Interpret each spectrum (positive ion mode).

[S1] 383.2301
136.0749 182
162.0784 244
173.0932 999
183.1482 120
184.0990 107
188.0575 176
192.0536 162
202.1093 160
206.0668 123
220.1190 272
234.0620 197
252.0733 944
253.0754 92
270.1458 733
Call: Low-mass fragments fit 173.0932 C7H13N2O3+. No formula scored well. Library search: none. Retention time: 43 s.

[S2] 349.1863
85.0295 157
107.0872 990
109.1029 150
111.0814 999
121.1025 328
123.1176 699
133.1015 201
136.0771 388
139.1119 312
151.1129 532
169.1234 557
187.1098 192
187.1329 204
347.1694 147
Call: Mass differences fit C6H12O6 to 169.1234. C16H29O8+; most likely C16H28O8 as [M+H]+. No structure assigned. (p = 0.89). Retention time: 45 s.

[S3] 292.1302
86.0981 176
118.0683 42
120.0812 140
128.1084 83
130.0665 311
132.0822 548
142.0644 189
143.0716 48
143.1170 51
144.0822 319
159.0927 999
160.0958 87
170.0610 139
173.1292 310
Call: Likely Trp-Ser, NC(Cc1c[nH]c2ccccc12)C(=O)NC(CO)C(=O)O or a close isomer (C14H17N3O4, [M+H]+). Likely class: Carboxylic acids and derivatives. (p = 0.71). Retention time: 39 s.
Ranked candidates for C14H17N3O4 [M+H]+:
- Trp-Ser, NC(Cc1c[nH]c2ccccc12)C(=O)NC(CO)C(=O)O (0.71)
- other (0.29)

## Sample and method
Source given for the study: food metagenome
Mass spectrometer: maXis
Study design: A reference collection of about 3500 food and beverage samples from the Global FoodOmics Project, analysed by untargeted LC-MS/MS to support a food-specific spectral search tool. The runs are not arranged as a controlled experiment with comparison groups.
Material: food and beverage
Method: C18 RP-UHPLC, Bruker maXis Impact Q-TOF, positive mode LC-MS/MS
Extract: ethanol
Dataset: Global Foodomics dataset 3500
Accession: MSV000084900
